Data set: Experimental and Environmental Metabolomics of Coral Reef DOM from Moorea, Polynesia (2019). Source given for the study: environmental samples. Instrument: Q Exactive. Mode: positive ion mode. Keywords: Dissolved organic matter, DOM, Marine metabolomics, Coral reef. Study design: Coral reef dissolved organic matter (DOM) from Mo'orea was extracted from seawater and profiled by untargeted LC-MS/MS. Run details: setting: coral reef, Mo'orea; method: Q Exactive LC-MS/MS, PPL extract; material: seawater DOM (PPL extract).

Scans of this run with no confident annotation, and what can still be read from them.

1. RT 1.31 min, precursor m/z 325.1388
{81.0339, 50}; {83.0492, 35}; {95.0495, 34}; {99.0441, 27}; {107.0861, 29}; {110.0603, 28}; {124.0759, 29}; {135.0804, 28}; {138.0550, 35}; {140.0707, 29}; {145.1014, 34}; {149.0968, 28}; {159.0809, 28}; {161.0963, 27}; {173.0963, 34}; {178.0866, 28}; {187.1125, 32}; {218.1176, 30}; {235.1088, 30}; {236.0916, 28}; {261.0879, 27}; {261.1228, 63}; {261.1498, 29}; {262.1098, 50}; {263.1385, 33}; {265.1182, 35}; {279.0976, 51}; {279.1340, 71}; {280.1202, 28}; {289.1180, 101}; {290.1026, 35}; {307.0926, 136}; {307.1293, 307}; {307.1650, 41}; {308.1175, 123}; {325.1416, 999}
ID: Likely formula C15H20N2O6 ([M+H]+, ion C15H21N2O6+). Estimated probability 0.73.
Fragment ions: 81.0339 = C5H5O+; 83.0492 = C5H7O+; 95.0495 = C6H7O+; 99.0441 = C5H7O2+; 107.0861 = C8H11+; 110.0603 = C6H8NO+; 124.0759 = C7H10NO+; 135.0804 = C9H11O+ (loss of C6H10N2O5); 138.0550 = C7H8NO2+ (loss of C8H13NO4); 140.0707 = C7H10NO2+ (loss of C8H11NO4); 145.1014 = C11H13+ (loss of C4H8N2O6); 149.0968 = C10H13O+ (loss of C5H8N2O5); 159.0809 = C11H11O+ (loss of C4H10N2O5); 161.0963 = C11H13O+ (loss of C4H8N2O5); 173.0963 = C12H13O+ (loss of C3H8N2O5); 178.0866 = C10H12NO2+ (loss of C5H9NO4); 187.1125 = C13H15O+ (loss of C2H6N2O5); 218.1176 = C13H16NO2+ (loss of C2H5NO4); 235.1088 = C12H15N2O3+ (loss of C3H6O3); 236.0916 = C12H14NO4+ (loss of C3H7NO2); 261.0879 = C13H13N2O4+ (loss of C2H8O2); 261.1228 = C14H17N2O3+ (loss of CH2O2 + H2O); 263.1385 = C14H19N2O3+ (loss of CH2O3); 265.1182 = C13H17N2O4+ (loss of C2H4O2); 279.0976 = C13H15N2O5+ (loss of C2H6O); 279.1340 = C14H19N2O4+ (loss of CH2O2); 289.1180 = C15H17N2O4+ (loss of 2 H2O); 290.1026 = C15H16NO5+ (loss of H2O + NH3); 307.1293 = C15H19N2O5+ (loss of H2O); 325.1416 = C15H21N2O6+ (precursor)

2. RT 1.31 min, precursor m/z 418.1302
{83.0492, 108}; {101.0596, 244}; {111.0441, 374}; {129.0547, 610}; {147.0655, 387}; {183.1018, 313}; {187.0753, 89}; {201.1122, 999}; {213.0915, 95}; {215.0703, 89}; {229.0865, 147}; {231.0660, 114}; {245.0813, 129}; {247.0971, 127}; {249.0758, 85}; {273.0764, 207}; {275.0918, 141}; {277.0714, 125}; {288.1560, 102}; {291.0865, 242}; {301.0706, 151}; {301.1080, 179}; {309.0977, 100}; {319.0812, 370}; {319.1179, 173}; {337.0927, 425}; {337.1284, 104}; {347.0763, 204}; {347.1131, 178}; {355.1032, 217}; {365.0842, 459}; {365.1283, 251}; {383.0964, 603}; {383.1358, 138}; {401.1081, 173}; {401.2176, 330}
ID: Small ions: 129.0547 C6H9O3+, 111.0441 C6H7O2+, 83.0492 C5H7O+.

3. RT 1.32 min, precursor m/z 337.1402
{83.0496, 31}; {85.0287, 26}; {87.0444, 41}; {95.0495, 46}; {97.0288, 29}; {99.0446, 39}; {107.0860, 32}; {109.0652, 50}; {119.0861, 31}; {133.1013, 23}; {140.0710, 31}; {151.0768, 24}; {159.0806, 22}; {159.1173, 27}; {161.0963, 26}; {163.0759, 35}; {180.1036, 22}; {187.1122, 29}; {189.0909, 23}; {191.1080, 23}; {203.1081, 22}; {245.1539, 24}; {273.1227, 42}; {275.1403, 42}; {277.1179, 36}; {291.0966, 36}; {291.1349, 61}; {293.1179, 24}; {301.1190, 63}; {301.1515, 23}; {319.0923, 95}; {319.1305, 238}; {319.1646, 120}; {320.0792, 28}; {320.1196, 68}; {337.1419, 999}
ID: Mass differences fit H2O to 319.1305, 2 H2O to 301.1190, CH2O2 to 291.1349. Small ions: 159.1173 C12H15+, 140.0710 C7H10NO2+, 133.1013 C10H13+, 119.0861 C9H11+, 109.0652 C7H9O+, 107.0860 C8H11+, 99.0446 C5H7O2+, 97.0288 C5H5O2+, 95.0495 C6H7O+, 87.0444 C4H7O2+, 85.0287 C4H5O2+, 83.0496 C5H7O+.

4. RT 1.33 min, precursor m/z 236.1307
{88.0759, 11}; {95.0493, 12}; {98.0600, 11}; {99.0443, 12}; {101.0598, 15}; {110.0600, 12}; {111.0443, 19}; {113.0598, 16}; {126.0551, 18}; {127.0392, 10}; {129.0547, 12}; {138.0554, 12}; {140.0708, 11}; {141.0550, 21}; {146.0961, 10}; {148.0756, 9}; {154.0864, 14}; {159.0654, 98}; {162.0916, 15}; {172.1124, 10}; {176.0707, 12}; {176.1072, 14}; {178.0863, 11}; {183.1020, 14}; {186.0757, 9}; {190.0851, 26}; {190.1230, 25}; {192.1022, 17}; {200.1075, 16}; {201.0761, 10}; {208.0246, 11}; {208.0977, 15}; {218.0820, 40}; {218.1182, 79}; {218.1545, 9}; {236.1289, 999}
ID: Small ions: 172.1124 C12H14N+, 101.0598 C5H9O2+, 88.0759 C4H10NO+.

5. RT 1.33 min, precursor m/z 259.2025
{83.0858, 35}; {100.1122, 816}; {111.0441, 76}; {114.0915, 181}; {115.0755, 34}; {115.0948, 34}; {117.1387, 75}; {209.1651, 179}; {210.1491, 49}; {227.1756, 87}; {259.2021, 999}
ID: Tentatively 7-(6-aminohexylamino)-7-oxoheptanoic acid, NCCCCCCNC(=O)CCCCCC(=O)O or a related isomer (C13H26N2O3, [M+H]+). Estimated probability 0.52.
Fragment ions: 83.0858 = C6H11+ (loss of C7H16N2O3); 100.1122 = C6H14N+ (loss of C7H13NO3); 111.0441 = C6H7O2+ (loss of C7H20N2O); 114.0915 = C6H12NO+ (loss of C7H15NO2); 115.0755 = C6H11O2+ (loss of C7H16N2O); 117.1387 = C6H17N2+ (loss of C7H10O3); 209.1651 = C12H21N2O+ (loss of CH6O2); 210.1491 = C12H20NO2+ (loss of CH7NO); 227.1756 = C12H23N2O2+ (loss of CH4O); 259.2021 = C13H27N2O3+ (precursor)
Chance of each structure for C13H26N2O3 [M+H]+: methyl 6-(6-aminohexylamino)-6-oxohexanoate, COC(=O)CCCCC(=O)NCCCCCCN (0.30); 7-(6-aminohexylamino)-7-oxoheptanoic acid, NCCCCCCNC(=O)CCCCCC(=O)O (0.18); not listed (0.52)

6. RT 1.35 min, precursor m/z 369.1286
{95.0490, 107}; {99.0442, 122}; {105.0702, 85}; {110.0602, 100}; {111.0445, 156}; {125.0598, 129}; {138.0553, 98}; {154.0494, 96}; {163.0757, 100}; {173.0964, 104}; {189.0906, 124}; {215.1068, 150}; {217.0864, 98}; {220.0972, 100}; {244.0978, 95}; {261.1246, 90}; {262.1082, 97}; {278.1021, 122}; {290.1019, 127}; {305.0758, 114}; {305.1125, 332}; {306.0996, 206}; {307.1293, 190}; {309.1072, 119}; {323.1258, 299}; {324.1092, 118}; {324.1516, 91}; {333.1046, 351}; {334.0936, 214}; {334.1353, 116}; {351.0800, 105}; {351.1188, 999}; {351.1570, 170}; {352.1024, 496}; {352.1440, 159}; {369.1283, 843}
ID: Mass differences fit NH3 to 352.1024, H2O to 351.1188, C2H4O2 to 309.1072, CH2O2 + H2O to 305.1125. Small ions: 138.0553 C7H8NO2+, 125.0598 C7H9O2+, 111.0445 C6H7O2+, 110.0602 C6H8NO+, 105.0702 C8H9+, 99.0442 C5H7O2+.

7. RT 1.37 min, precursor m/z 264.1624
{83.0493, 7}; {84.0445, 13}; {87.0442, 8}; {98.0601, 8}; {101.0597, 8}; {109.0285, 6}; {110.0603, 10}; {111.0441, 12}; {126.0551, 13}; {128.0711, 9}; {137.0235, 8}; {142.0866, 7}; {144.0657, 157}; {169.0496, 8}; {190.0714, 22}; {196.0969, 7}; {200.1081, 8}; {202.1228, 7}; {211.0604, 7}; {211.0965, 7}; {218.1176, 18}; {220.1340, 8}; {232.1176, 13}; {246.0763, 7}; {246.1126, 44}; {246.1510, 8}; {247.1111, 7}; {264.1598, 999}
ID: Tentative composition C15H22NO3+. Estimated probability 0.72.
Fragment ions: 83.0493 = C5H7O+ (loss of C10H15NO2); 84.0445 = C4H6NO+ (loss of C11H16O2); 87.0442 = C4H7O2+ (loss of C11H15NO); 98.0601 = C5H8NO+ (loss of C10H14O2); 101.0597 = C5H9O2+ (loss of C10H13NO); 109.0285 = C6H5O2+ (loss of C9H17NO); 110.0603 = C6H8NO+ (loss of C9H14O2); 111.0441 = C6H7O2+ (loss of C9H15NO); 126.0551 = C6H8NO2+ (loss of C9H14O); 128.0711 = C6H10NO2+ (loss of C9H12O); 137.0235 = C7H5O3+ (loss of C8H17N); 142.0866 = C7H12NO2+ (loss of C8H10O); 144.0657 = C6H10NO3+ (loss of C9H12); 196.0969 = C10H14NO3+ (loss of C5H8); 200.1081 = C13H14NO+ (loss of C2H8O2); 202.1228 = C13H16NO+ (loss of C2H6O2); 218.1176 = C13H16NO2+ (loss of C2H6O); 220.1340 = C13H18NO2+ (loss of C2H4O); 264.1598 = C15H22NO3+ (precursor)

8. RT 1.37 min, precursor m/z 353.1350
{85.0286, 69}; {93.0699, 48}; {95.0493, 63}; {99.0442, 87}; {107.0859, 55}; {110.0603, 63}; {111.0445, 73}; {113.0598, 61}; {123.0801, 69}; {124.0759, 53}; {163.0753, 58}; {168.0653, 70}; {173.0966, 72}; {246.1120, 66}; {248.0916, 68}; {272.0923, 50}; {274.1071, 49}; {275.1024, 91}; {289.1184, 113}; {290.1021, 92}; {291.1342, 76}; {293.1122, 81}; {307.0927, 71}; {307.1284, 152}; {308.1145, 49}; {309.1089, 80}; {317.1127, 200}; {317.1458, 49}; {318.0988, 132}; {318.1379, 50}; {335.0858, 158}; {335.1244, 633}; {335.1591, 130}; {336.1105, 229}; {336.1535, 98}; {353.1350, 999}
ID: Tentative composition C16H21N2O7+. Estimated probability 0.60.
Fragment ions: 85.0286 = C4H5O2+; 93.0699 = C7H9+; 95.0493 = C6H7O+; 99.0442 = C5H7O2+; 107.0859 = C8H11+; 110.0603 = C6H8NO+; 111.0445 = C6H7O2+; 113.0598 = C6H9O2+; 123.0801 = C8H11O+; 124.0759 = C7H10NO+; 163.0753 = C10H11O2+ (loss of C6H10N2O5); 168.0653 = C8H10NO3+ (loss of C8H11NO4); 173.0966 = C12H13O+ (loss of C4H8N2O6); 246.1120 = C14H16NO3+ (loss of C2H5NO4); 248.0916 = C13H14NO4+ (loss of C3H7NO3); 272.0923 = C15H14NO4+ (loss of CH7NO3); 274.1071 = C15H16NO4+ (loss of CH5NO3); 275.1024 = C14H15N2O4+ (loss of C2H6O3); 289.1184 = C15H17N2O4+ (loss of CH2O2 + H2O); 290.1021 = C15H16NO5+ (loss of CH5NO2); 291.1342 = C15H19N2O4+ (loss of CH2O3); 293.1122 = C14H17N2O5+ (loss of C2H4O2); 307.0927 = C14H15N2O6+ (loss of C2H6O); 307.1284 = C15H19N2O5+ (loss of CH2O2); 308.1145 = C15H18NO6+ (loss of CH3NO); 309.1089 = C14H17N2O6+ (loss of C2H4O); 317.1127 = C16H17N2O5+ (loss of 2 H2O); 318.0988 = C16H16NO6+ (loss of H2O + NH3); 335.1244 = C16H19N2O6+ (loss of H2O); 353.1350 = C16H21N2O7+ (precursor)

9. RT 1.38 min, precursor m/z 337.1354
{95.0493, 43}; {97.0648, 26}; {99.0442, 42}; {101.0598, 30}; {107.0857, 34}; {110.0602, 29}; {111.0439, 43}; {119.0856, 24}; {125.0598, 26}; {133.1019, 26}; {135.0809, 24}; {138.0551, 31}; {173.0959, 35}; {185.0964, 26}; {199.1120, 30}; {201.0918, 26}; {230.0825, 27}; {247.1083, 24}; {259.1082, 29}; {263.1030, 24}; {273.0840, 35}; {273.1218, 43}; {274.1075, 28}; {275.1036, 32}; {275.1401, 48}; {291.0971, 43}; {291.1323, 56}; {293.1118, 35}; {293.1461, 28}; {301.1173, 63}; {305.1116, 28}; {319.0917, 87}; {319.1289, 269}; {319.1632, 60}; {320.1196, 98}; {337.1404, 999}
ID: Mass differences fit CO2 to 293.1461. Small ions: 138.0551 C7H8NO2+, 135.0809 C9H11O+, 133.1019 C10H13+, 125.0598 C7H9O2+, 119.0856 C9H11+, 110.0602 C6H8NO+, 107.0857 C8H11+, 101.0598 C5H9O2+, 99.0442 C5H7O2+, 97.0648 C6H9O+, 95.0493 C6H7O+.

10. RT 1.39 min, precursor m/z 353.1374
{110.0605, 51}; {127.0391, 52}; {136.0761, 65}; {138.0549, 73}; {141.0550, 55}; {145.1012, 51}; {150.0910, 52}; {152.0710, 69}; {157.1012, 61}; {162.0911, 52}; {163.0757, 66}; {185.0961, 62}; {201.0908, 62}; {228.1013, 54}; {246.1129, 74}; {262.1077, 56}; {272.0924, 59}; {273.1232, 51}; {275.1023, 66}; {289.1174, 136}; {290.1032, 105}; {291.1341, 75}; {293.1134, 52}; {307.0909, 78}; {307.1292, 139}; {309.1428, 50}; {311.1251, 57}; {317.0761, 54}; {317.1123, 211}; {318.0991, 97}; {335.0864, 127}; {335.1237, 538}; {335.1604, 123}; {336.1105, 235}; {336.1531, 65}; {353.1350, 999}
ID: Mass differences fit NH3 to 336.1105. Small ions: 157.1012 C12H13+, 152.0710 C8H10NO2+, 145.1012 C11H13+, 141.0550 C7H9O3+, 136.0761 C8H10NO+, 127.0391 C6H7O3+, 110.0605 C6H8NO+.

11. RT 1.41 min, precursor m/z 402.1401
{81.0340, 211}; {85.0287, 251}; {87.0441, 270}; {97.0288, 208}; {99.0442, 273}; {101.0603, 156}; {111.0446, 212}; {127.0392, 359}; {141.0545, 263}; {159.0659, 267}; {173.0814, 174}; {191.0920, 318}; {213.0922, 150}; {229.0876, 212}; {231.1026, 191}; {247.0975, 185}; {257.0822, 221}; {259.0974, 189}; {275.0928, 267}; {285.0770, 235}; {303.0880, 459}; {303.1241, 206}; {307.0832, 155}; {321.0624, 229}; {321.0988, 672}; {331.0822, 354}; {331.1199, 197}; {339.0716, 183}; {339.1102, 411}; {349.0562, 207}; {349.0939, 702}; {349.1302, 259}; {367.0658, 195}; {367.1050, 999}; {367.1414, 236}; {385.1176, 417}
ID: Likely formula C17H20O10 ([M+NH4]+, ion C17H24NO10+). Estimated probability 0.98.
Fragment ions: 81.0340 = C5H5O+; 85.0287 = C4H5O2+; 87.0441 = C4H7O2+; 97.0288 = C5H5O2+; 99.0442 = C5H7O2+; 101.0603 = C5H9O2+; 111.0446 = C6H7O2+; 127.0392 = C6H7O3+; 141.0545 = C7H9O3+; 159.0659 = C7H11O4+; 173.0814 = C8H13O4+; 191.0920 = C8H15O5+; 213.0922 = C14H13O2+ (loss of C3H11NO8); 231.1026 = C14H15O3+ (loss of C3H9NO7); 247.0975 = C14H15O4+ (loss of C3H9NO6); 257.0822 = C15H13O4+ (loss of C2H11NO6); 259.0974 = C15H15O4+ (loss of C2H9NO6); 275.0928 = C15H15O5+ (loss of C2H9NO5); 285.0770 = C16H13O5+ (loss of CH11NO5); 303.0880 = C16H15O6+ (loss of CH9NO4); 331.0822 = C17H15O7+ (loss of H9NO3); 339.0716 = C15H15O9+ (loss of C2H9NO)

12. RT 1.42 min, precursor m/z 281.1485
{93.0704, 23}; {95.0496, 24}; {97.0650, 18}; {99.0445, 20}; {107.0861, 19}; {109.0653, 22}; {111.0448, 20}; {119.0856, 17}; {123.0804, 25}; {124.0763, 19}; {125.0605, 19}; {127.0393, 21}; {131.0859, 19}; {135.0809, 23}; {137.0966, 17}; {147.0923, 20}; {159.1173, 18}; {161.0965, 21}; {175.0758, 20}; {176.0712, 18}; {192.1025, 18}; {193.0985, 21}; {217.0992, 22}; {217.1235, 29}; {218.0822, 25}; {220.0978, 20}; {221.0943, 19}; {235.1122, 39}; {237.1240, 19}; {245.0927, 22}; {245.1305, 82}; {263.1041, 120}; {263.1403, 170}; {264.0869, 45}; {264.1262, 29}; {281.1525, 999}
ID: Small ions: 147.0923 C9H11N2+, 137.0966 C9H13O+, 135.0809 C9H11O+, 131.0859 C10H11+, 127.0393 C6H7O3+, 125.0605 C7H9O2+, 124.0763 C7H10NO+, 123.0804 C8H11O+, 119.0856 C9H11+, 111.0448 C6H7O2+, 109.0653 C7H9O+, 107.0861 C8H11+, 99.0445 C5H7O2+, 97.0650 C6H9O+, 95.0496 C6H7O+, 93.0704 C7H9+.

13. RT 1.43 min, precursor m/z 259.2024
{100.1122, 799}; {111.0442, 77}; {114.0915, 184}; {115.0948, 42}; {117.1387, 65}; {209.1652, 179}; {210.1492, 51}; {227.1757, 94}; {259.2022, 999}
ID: Tentatively 7-(6-aminohexylamino)-7-oxoheptanoic acid, NCCCCCCNC(=O)CCCCCC(=O)O or a related isomer (C13H26N2O3, [M+H]+). Estimated probability 0.52.
Fragment ions: 100.1122 = C6H14N+ (loss of C7H13NO3); 111.0442 = C6H7O2+ (loss of C7H20N2O); 114.0915 = C6H12NO+ (loss of C7H15NO2); 117.1387 = C6H17N2+ (loss of C7H10O3); 209.1652 = C12H21N2O+ (loss of CH6O2); 210.1492 = C12H20NO2+ (loss of CH7NO); 227.1757 = C12H23N2O2+ (loss of CH4O); 259.2022 = C13H27N2O3+ (precursor)
Chance of each structure for C13H26N2O3 [M+H]+: methyl 6-(6-aminohexylamino)-6-oxohexanoate, COC(=O)CCCCC(=O)NCCCCCCN (0.30); 7-(6-aminohexylamino)-7-oxoheptanoic acid, NCCCCCCNC(=O)CCCCCC(=O)O (0.18); not listed (0.52)

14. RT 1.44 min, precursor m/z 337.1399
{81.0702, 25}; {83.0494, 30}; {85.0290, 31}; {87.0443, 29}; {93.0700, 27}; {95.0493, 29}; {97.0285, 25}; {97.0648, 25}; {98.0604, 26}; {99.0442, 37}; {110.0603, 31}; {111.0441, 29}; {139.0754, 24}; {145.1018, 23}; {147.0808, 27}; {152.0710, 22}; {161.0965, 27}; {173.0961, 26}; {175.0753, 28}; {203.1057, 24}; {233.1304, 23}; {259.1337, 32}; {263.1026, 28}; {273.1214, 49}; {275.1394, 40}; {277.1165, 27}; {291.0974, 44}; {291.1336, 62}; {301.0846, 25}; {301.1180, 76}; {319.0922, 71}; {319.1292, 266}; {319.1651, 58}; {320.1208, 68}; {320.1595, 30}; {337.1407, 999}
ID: Ion formula C16H21N2O6+; adduct and structure open. This scan alone may not settle the call. Estimated probability 0.92.
Fragment ions: 81.0702 = C6H9+; 83.0494 = C5H7O+; 85.0290 = C4H5O2+; 87.0443 = C4H7O2+; 93.0700 = C7H9+; 95.0493 = C6H7O+; 97.0285 = C5H5O2+; 97.0648 = C6H9O+; 98.0604 = C5H8NO+; 99.0442 = C5H7O2+; 110.0603 = C6H8NO+; 111.0441 = C6H7O2+; 139.0754 = C8H11O2+ (loss of C8H10N2O4); 145.1018 = C11H13+ (loss of C5H8N2O6); 147.0808 = C10H11O+ (loss of C6H10N2O5); 152.0710 = C8H10NO2+ (loss of C8H11NO4); 161.0965 = C11H13O+ (loss of C5H8N2O5); 173.0961 = C12H13O+ (loss of C4H8N2O5); 175.0753 = C11H11O2+ (loss of C5H10N2O4); 263.1026 = C13H15N2O4+ (loss of C3H6O2); 273.1214 = C12H19NO6+•; 275.1394 = C15H19N2O3+ (loss of CH2O3); 291.0974 = C14H15N2O5+ (loss of C2H6O); 291.1336 = C15H19N2O4+ (loss of CH2O2); 301.1180 = C16H17N2O4+ (loss of 2 H2O); 319.1292 = C16H19N2O5+ (loss of H2O); 337.1407 = C16H21N2O6+ (precursor)

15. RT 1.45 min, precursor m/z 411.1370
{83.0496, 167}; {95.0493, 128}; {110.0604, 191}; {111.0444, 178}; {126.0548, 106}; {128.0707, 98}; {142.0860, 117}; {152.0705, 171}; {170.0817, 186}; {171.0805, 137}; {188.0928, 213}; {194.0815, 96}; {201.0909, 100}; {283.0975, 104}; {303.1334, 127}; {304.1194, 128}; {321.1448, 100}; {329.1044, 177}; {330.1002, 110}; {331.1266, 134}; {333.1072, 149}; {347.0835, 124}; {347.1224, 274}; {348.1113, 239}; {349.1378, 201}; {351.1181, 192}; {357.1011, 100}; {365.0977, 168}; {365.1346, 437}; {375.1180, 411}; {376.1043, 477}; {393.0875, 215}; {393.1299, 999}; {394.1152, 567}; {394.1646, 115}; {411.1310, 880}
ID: Mass differences fit CH2O2 + H2O to 347.1224. Small ions: 170.0817 C8H12NO3+, 128.0707 C6H10NO2+, 111.0444 C6H7O2+, 110.0604 C6H8NO+, 95.0493 C6H7O+, 83.0496 C5H7O+.

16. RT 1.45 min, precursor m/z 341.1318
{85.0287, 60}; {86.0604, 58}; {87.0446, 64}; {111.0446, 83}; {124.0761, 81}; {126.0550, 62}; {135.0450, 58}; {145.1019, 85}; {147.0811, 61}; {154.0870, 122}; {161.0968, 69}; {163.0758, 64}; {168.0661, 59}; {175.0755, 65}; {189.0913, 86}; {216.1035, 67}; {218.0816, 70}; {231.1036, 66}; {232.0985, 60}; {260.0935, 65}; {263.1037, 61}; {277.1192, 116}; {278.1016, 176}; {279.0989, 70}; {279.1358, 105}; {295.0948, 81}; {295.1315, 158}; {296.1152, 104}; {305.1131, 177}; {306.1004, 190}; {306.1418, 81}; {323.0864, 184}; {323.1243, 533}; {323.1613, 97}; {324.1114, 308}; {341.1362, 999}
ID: Small ions: 168.0661 C8H10NO3+, 154.0870 C8H12NO2+, 145.1019 C11H13+, 126.0550 C6H8NO2+, 124.0761 C7H10NO+, 111.0446 C6H7O2+, 87.0446 C4H7O2+, 86.0604 C4H8NO+, 85.0287 C4H5O2+.
